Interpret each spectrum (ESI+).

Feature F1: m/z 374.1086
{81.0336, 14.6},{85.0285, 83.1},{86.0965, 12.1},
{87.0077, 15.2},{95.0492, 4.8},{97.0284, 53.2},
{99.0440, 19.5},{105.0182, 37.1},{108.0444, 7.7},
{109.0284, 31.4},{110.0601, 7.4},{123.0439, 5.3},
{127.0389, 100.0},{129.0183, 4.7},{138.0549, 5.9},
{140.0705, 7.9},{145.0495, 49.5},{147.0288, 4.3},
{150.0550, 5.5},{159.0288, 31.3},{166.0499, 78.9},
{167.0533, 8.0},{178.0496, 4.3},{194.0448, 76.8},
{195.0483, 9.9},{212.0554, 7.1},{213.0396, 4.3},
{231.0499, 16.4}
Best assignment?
[M+H]+ of C15H19NO10; a weak lead is DIMBOA + O-Hex, COc1ccc2c(c1)OC(OC1OC(CO)C(O)C(O)C1O)C(=O)N2O or something close to it. This scan alone may not settle the call. RT = 2.1 min.
Fragment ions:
m/z 81.0336 C5H5O+
m/z 85.0285 C4H5O2+
m/z 86.0965 C5H12N+
m/z 87.0077 C3H3O3+
m/z 95.0492 C6H7O+
m/z 97.0284 C5H5O2+
m/z 99.0440 C5H7O2+
m/z 105.0182 C3H5O4+
m/z 108.0444 C6H6NO+
m/z 109.0284 C6H5O2+
m/z 110.0601 C6H8NO+
m/z 123.0439 C7H7O2+
m/z 127.0389 C6H7O3+
m/z 129.0183 C5H5O4+
m/z 138.0549 C7H8NO2+
m/z 140.0705 C7H10NO2+
m/z 145.0495 C6H9O4+
m/z 147.0288 C5H7O5+
m/z 150.0550 C8H8NO2+
m/z 159.0288 C6H7O5+
m/z 166.0499 C8H8NO3+
m/z 178.0496 C9H8NO3+ (loss of C6H12O7)
m/z 194.0448 C9H8NO4+ (loss of C6H12O6)
m/z 212.0554 C9H10NO5+ (loss of C6H10O5)
m/z 213.0396 C9H9O6+ (loss of C6H11NO4)
m/z 231.0499 C9H11O7+ (loss of C6H9NO3)
Chance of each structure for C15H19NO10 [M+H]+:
DIMBOA + O-Hex, COc1ccc2c(c1)OC(OC1OC(CO)C(O)C(O)C1O)C(=O)N2O, p=0.61
COc1ccc2c(c1)ON(O)C(=O)C2OC1OC(CO)C(O)C(O)C1O, p=0.05
COc1ccc2c(c1)OC(O)C(=O)N2OC1OC(CO)C(O)C(O)C1O, p=0.04
not listed, p=0.30

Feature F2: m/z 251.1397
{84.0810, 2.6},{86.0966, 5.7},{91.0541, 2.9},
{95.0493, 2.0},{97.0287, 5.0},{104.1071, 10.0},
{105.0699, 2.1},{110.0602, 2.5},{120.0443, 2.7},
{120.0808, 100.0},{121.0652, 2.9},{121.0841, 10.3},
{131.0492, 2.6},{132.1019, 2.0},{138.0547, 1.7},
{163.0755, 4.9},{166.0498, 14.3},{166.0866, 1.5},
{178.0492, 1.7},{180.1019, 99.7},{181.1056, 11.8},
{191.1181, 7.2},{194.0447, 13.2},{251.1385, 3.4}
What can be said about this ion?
[M+H]+ of C13H18N2O3; a weak lead is COC(=O)C(Cc1ccccc1)NC(=O)C(C)N or something close to it. Likely class: Carboxylic acids and derivatives. RT = 2.1 min.
Fragment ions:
m/z 86.0966 C5H12N+ (loss of C8H7NO3)
m/z 97.0287 C5H5O2+ (loss of C8H14N2O)
m/z 104.1071 C5H14NO+ (loss of C8H5NO2)
m/z 120.0808 C8H10N+ (loss of C5H9NO3)
m/z 163.0755 C10H11O2+ (loss of C3H8N2O)
m/z 166.0498 C8H8NO3+ (loss of C5H11N)
m/z 180.1019 C10H14NO2+ (loss of C3H5NO)
m/z 191.1181 C11H15N2O+ (loss of C2H4O2)
m/z 251.1385 precursor
Chance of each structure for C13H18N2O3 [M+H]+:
COC(=O)C(Cc1ccccc1)NC(=O)C(C)N, p=0.60
not listed, p=0.40

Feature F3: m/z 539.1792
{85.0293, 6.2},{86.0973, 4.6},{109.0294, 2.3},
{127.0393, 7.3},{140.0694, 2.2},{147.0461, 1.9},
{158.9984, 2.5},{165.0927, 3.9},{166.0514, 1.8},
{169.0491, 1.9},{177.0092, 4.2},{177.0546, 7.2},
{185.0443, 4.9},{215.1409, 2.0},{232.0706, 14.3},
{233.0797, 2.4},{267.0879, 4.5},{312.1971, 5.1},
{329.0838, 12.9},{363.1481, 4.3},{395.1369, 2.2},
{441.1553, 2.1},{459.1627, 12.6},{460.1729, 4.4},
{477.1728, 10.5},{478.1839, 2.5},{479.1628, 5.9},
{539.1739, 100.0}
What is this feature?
Mass differences fit C6H8O6 to 363.1481. Fragments with one fitting formula: 109.0294 C6H5O2+, 86.0973 C5H12N+, 85.0293 C4H5O2+. Possible markers: 86.0973 (leucine or isoleucine immonium). RT = 2.1 min

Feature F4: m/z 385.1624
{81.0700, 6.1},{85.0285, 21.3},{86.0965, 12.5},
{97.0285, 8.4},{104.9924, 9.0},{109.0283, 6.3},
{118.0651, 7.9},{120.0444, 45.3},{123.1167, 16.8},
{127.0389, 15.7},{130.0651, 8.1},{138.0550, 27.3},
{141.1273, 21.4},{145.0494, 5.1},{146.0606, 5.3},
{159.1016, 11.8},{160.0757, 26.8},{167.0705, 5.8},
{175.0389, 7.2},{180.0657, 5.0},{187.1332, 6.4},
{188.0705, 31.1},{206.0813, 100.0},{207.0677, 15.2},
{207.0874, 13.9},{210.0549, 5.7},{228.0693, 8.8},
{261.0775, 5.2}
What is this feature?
Ion C17H25N2O8+, likely [M+NH4]+ of C17H21NO8; structure open. RT = 2.2 min.
Fragment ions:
m/z 81.0700 C6H9+
m/z 85.0285 C4H5O2+
m/z 86.0965 C5H12N+
m/z 97.0285 C5H5O2+
m/z 109.0283 C6H5O2+
m/z 118.0651 C8H8N+
m/z 120.0444 C7H6NO+
m/z 123.1167 C9H15+
m/z 127.0389 C6H7O3+
m/z 130.0651 C9H8N+
m/z 138.0550 C7H8NO2+
m/z 141.1273 C9H17O+
m/z 145.0494 C6H9O4+
m/z 146.0606 C9H8NO+
m/z 159.1016 C8H15O3+
m/z 160.0757 C10H10NO+
m/z 167.0705 C9H11O3+
m/z 175.0389 C10H7O3+
m/z 180.0657 C9H10NO3+
m/z 187.1332 C10H19O3+ (loss of C7H6N2O5)
m/z 188.0705 C11H10NO2+ (loss of C6H15NO6)
m/z 206.0813 C11H12NO3+ (loss of C6H13NO5)
m/z 207.0677 C14H9NO+•
m/z 210.0549 C13H8NO2+ (loss of C4H17NO6)
m/z 261.0775 C14H13O5+ (loss of C3H12N2O3)

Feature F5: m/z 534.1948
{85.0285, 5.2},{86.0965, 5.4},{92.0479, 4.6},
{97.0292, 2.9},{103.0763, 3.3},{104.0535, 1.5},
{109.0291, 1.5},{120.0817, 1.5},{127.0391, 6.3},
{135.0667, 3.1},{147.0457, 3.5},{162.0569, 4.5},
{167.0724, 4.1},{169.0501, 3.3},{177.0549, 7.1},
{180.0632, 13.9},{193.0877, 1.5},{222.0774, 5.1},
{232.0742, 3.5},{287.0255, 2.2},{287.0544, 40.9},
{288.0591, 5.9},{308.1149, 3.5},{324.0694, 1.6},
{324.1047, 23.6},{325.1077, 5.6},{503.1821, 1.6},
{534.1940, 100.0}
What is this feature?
Fragments with one fitting formula: 103.0763 C5H11O2+, 97.0292 C5H5O2+, 86.0965 C5H12N+, 85.0285 C4H5O2+. RT = 2.3 min

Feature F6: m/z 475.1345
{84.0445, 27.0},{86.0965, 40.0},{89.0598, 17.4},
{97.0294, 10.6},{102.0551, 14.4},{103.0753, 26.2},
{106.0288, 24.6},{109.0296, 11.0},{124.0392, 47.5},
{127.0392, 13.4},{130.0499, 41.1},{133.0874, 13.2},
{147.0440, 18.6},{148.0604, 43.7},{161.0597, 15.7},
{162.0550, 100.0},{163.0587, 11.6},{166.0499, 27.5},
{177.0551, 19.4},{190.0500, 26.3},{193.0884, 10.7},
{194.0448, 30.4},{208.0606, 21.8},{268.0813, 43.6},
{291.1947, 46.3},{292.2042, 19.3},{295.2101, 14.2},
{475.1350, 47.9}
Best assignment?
Fragments with one fitting formula: 130.0499 C5H8NO3+, 102.0551 C4H8NO2+, 97.0294 C5H5O2+, 89.0598 C4H9O2+, 86.0965 C5H12N+, 84.0445 C4H6NO+. Possible markers: 89.0598 (polyethylene glycol unit), 86.0965 (leucine or isoleucine immonium), 84.0445 (glutamate or glutamine fragment). RT = 2.3 min

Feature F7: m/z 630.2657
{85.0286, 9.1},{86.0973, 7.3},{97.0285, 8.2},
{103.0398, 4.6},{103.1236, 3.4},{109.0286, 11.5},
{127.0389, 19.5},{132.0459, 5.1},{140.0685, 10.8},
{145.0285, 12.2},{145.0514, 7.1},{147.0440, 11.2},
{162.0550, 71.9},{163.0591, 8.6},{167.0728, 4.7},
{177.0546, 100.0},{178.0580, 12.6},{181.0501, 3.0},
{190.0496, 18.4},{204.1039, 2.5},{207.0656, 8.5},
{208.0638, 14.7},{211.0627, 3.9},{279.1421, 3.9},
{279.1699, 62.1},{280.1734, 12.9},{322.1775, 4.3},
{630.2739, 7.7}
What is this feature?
Fragments with one fitting formula: 86.0973 C5H12N+, 85.0286 C4H5O2+. RT = 2.3 min

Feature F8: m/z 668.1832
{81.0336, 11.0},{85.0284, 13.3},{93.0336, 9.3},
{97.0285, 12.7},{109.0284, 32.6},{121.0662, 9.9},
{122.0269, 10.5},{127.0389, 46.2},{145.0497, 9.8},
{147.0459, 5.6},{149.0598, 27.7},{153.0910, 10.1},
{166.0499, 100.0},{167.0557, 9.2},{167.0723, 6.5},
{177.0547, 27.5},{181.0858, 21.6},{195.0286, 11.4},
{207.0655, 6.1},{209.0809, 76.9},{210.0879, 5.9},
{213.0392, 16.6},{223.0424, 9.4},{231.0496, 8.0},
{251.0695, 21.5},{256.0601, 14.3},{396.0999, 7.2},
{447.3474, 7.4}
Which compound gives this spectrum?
Fragments with one fitting formula: 85.0284 C4H5O2+. Tentative formulas, best first: C29H34NO17+, score 0.47. RT = 2.4 min

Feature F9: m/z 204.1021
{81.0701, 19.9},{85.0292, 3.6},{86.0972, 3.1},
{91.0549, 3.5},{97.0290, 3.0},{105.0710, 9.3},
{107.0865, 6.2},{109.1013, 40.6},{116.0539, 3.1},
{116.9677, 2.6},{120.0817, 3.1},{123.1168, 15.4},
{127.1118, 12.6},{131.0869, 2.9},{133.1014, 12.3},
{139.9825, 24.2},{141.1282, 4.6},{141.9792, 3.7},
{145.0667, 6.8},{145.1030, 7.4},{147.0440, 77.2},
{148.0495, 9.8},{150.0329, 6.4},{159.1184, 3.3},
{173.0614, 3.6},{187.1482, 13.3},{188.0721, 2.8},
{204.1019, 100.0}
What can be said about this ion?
Best ion formula, uncertain: C12H14NO2+. May be an in-source fragment. RT = 2.5 min.
Fragment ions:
m/z 81.0701 C6H9+ (loss of C6H5NO2)
m/z 85.0292 C4H5O2+ (loss of C8H9N)
m/z 91.0549 C7H7+ (loss of C5H7NO2)
m/z 105.0710 C8H9+ (loss of C4H5NO2)
m/z 107.0865 C8H11+ (loss of C4H3NO2)
m/z 120.0817 C8H10N+ (loss of C4H4O2)
m/z 133.1014 C10H13+ (loss of C2HNO2)
m/z 147.0440 C9H7O2+ (loss of C3H7N)
m/z 204.1019 precursor

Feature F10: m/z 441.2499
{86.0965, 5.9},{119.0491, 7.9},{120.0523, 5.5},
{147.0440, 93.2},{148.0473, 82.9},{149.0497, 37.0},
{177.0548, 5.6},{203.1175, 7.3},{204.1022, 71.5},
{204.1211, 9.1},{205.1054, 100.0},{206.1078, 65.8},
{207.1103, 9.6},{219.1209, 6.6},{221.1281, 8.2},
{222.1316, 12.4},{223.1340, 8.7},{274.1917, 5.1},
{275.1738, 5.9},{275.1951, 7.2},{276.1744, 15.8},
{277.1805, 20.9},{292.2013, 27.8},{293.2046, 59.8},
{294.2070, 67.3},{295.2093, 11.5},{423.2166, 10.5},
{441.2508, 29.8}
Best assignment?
Fragments with one fitting formula: 86.0965 C5H12N+. Tentative formulas, best first: C21H37N4O4S+, score 0.13. RT = 2.5 min

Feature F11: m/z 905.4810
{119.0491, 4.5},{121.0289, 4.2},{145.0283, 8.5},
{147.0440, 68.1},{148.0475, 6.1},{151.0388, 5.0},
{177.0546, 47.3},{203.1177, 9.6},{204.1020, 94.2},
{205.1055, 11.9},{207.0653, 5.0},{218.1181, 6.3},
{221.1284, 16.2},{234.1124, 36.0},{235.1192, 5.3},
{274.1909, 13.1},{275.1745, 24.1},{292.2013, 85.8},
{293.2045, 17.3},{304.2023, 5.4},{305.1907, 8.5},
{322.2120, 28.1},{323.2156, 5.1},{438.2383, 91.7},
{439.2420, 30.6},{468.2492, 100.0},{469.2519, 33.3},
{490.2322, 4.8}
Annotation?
Best ion formula, uncertain: C46H65N8O11+. The call may need more than this one scan. RT = 2.5 min.
Fragment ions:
m/z 119.0491 C8H7O+
m/z 121.0289 C7H5O2+
m/z 145.0283 C9H5O2+
m/z 147.0440 C9H7O2+
m/z 151.0388 C8H7O3+
m/z 177.0546 C10H9O3+
m/z 203.1177 C12H15N2O+
m/z 204.1020 C12H14NO2+
m/z 218.1181 C13H16NO2+
m/z 221.1284 C12H17N2O2+
m/z 234.1124 C13H16NO3+
m/z 274.1909 C16H24N3O+
m/z 292.2013 C16H26N3O2+
m/z 304.2023 C17H26N3O2+
m/z 305.1907 C22H25O+
m/z 322.2120 C17H28N3O3+

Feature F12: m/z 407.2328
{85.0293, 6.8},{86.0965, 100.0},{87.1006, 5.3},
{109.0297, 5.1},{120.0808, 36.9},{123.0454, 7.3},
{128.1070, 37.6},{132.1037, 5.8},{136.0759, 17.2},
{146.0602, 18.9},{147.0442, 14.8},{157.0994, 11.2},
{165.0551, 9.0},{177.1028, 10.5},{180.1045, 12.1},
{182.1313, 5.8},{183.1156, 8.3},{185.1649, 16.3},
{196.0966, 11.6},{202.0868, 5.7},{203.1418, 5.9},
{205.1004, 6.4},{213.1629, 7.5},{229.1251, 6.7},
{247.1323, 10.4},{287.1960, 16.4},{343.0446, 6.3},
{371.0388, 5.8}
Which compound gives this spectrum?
Fragments with one fitting formula: 120.0808 C8H10N+, 86.0965 C5H12N+, 85.0293 C4H5O2+. Possible markers: 120.0808 (phenylalanine immonium), 86.0965 (leucine or isoleucine immonium). RT = 2.5 min

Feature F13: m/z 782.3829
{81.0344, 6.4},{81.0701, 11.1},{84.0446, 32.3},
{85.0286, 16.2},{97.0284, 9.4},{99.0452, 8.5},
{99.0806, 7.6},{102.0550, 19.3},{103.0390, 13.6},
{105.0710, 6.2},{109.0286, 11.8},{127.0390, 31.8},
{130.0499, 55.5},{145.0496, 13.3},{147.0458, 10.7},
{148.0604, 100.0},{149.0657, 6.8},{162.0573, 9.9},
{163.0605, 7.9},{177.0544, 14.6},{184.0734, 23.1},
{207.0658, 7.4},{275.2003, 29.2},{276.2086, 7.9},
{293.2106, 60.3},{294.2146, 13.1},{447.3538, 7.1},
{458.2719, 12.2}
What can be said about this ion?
Fragments with one fitting formula: 130.0499 C5H8NO3+, 105.0710 C8H9+, 103.0390 C4H7O3+, 102.0550 C4H8NO2+, 99.0452 C5H7O2+, 85.0286 C4H5O2+, 84.0446 C4H6NO+, 81.0701 C6H9+, 81.0344 C5H5O+. Possible markers: 84.0446 (glutamate or glutamine fragment). RT = 2.6 min

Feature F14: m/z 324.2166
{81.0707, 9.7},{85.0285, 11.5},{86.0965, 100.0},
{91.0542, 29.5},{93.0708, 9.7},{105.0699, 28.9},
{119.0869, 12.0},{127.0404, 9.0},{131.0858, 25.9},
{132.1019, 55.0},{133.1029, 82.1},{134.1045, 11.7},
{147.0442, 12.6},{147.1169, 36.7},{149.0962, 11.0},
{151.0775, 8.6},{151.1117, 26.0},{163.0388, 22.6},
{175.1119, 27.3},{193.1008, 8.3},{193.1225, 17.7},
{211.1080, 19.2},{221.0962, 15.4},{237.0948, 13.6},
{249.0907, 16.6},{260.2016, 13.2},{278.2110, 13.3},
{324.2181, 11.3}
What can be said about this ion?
[M+H]+ of C18H29NO4; probably JA-L-Ile, CCC=CCC1C(=O)CCC1CC(=O)NC(C(=O)O)C(C)CC or a near isomer. RT = 2.6 min.
Fragment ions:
m/z 81.0707 C6H9+
m/z 85.0285 C4H5O2+
m/z 86.0965 C5H12N+
m/z 91.0542 C7H7+
m/z 93.0708 C7H9+
m/z 105.0699 C8H9+
m/z 131.0858 C10H11+ (loss of C8H19NO4)
m/z 132.1019 C6H14NO2+ (loss of C12H16O2)
m/z 147.0442 C9H7O2+ (loss of C9H23NO2)
m/z 147.1169 C11H15+ (loss of C7H15NO4)
m/z 149.0962 C10H13O+ (loss of C8H17NO3)
m/z 151.1117 C10H15O+ (loss of C8H15NO3)
m/z 163.0388 C9H7O3+ (loss of C9H23NO)
m/z 175.1119 C12H15O+ (loss of C6H15NO3)
m/z 193.1008 C15H13+ (loss of C3H17NO4)
m/z 193.1225 C12H17O2+ (loss of C6H13NO2)
m/z 260.2016 C17H26NO+ (loss of CH2O2 + H2O)
m/z 278.2110 C17H28NO2+ (loss of CH2O2)
m/z 324.2181 precursor
Chance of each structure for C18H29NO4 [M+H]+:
JA-L-Ile, CCC=CCC1C(=O)CCC1CC(=O)NC(C(=O)O)C(C)CC, p=0.87
CCC=CCC1C(=O)CCC1CC(=O)NC(CC(C)C)C(=O)O, p=0.03
not listed, p=0.10

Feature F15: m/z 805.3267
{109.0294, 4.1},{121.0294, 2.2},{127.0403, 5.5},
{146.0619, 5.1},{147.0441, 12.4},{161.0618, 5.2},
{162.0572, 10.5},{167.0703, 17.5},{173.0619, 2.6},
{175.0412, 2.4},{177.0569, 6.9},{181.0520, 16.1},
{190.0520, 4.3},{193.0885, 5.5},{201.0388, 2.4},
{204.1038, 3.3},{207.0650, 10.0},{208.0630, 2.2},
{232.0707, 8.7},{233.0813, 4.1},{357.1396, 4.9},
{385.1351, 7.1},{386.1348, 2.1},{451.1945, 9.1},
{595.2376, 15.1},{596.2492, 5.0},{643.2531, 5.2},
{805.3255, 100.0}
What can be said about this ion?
Fragments with one fitting formula: 109.0294 C6H5O2+. RT = 2.6 min

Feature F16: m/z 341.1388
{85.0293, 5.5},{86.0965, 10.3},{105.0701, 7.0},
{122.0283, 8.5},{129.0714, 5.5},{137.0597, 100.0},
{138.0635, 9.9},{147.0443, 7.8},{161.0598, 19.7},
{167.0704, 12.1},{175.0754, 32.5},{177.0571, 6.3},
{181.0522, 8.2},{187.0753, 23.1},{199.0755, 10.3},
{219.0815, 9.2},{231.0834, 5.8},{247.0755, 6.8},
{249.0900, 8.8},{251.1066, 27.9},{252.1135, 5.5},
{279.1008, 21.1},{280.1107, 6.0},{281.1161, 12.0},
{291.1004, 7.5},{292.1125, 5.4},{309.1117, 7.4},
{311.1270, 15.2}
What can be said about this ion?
Mass differences fit CH2O to 311.1270. Fragments with one fitting formula: 105.0701 C8H9+, 86.0965 C5H12N+, 85.0293 C4H5O2+. RT = 2.6 min

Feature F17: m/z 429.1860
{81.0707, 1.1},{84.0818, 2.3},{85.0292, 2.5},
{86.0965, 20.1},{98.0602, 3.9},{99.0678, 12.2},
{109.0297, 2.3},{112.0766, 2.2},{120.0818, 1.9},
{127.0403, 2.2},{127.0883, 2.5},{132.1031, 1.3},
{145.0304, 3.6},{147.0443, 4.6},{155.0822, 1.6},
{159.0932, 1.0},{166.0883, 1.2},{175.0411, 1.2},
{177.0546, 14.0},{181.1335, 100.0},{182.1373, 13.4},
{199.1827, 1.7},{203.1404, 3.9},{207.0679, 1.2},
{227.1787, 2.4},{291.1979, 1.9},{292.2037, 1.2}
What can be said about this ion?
Best ion formula, uncertain: C19H29N2O9+. This ion alone may not settle the call. RT = 2.7 min.
Fragment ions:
m/z 86.0965 C5H12N+
m/z 147.0443 C9H7O2+
m/z 177.0546 C10H9O3+
m/z 181.1335 C10H17N2O+

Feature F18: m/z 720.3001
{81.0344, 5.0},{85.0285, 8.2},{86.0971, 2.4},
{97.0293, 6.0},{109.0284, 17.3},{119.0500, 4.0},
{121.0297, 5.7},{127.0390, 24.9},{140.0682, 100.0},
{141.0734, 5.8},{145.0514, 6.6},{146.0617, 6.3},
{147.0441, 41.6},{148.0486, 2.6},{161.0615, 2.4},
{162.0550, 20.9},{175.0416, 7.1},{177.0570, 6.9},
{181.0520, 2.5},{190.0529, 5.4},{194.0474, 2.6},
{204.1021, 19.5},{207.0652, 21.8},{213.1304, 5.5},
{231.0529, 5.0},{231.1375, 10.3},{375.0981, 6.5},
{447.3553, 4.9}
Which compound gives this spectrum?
Fragments with one fitting formula: 97.0293 C5H5O2+, 85.0285 C4H5O2+. RT = 2.7 min

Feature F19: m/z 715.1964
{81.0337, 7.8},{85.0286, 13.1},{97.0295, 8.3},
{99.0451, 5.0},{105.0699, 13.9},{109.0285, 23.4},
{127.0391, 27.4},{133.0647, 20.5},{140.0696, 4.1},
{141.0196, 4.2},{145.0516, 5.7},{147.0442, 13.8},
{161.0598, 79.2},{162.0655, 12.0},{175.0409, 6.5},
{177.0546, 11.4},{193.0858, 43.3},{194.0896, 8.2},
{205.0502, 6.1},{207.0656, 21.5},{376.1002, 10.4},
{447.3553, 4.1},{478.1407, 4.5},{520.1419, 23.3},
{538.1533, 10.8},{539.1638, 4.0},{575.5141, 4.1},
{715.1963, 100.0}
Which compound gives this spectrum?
Fragments with one fitting formula: 105.0699 C8H9+, 99.0451 C5H7O2+, 97.0295 C5H5O2+, 85.0286 C4H5O2+. RT = 2.7 min

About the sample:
Organism or sample type: Zea mays with Bacillus subtilis
Mass spectrometer: Q-Exactive
Preparation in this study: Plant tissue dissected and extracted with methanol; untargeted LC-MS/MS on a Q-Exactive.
Material: corn plant tissue
Treatment: Bacillus subtilis inoculation
Extract: methanol
Data set: Corn-Bacillus Interaction V
Keywords: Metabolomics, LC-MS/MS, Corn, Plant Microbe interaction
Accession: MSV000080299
